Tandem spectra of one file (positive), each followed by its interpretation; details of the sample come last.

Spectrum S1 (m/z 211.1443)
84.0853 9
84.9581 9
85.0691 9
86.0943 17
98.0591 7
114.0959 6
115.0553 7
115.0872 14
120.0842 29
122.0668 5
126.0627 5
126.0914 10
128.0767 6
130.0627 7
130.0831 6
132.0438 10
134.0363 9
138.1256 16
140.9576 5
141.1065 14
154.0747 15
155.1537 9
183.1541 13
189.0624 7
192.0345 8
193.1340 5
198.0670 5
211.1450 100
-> The ion is C11H19N2O2+. RT = 68 s

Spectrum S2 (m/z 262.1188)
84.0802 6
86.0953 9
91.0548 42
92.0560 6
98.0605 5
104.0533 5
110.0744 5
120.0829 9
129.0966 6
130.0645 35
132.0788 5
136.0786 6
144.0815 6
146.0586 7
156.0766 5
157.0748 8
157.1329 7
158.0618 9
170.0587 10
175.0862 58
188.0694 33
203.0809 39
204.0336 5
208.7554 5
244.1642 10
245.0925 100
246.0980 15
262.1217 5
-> Tentatively Glycyl-tryptophan, NCC(=O)NC(Cc1c[nH]c2ccccc12)C(=O)O or a related isomer (C13H15N3O3, [M+H]+). A better scan would help confirm this. RT = 68 s.
Peak assignments: 84.0802 = C5H10N+; 86.0953 = C5H12N+; 91.0548 = C7H7+; 98.0605 = C5H8NO+; 130.0645 = C9H8N+; 144.0815 = C10H10N+; 146.0586 = C9H8NO+; 156.0766 = C6H10N3O2+; 157.0748 = C10H9N2+; 170.0587 = C11H8NO+ (loss of C2H8N2O2); 175.0862 = C10H11N2O+ (loss of C3H5NO2); 188.0694 = C11H10NO2+ (loss of C2H6N2O); 203.0809 = C11H11N2O2+ (loss of C2H5NO); 245.0925 = C13H13N2O3+ (loss of NH3)
Possible structures for C13H15N3O3 [M+H]+ (probability): 0.66 Glycyl-tryptophan, NCC(=O)NC(Cc1c[nH]c2ccccc12)C(=O)O; 0.03 (2-aminoacetyl) (2S)-2-amino-3-(1H-indol-3-yl)propanoate, NCC(=O)OC(=O)C(N)Cc1c[nH]c2ccccc12; 0.31 none of these

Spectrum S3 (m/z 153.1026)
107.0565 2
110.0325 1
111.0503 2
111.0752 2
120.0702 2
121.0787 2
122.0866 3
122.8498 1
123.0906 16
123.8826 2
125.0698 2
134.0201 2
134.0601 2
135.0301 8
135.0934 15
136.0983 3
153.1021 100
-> The ion is C8H13N2O+. A better scan would help confirm this. RT = 69 s

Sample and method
Species named by the depositors: Homo sapiens
Acquired on: maXis
Study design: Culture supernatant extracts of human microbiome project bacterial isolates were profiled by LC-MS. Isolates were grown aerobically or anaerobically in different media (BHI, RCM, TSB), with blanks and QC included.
Extract: SPE, 100% methanol elution
Method: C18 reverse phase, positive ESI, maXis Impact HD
Material: culture supernatant
Setting: anaerobic
Medium: tryptic soy broth
Strain: Bacteroides cellulosilyticus CL02T12C19
Dataset: HMP cultures full set
Tags: bacteria, cultures, gut
Accession: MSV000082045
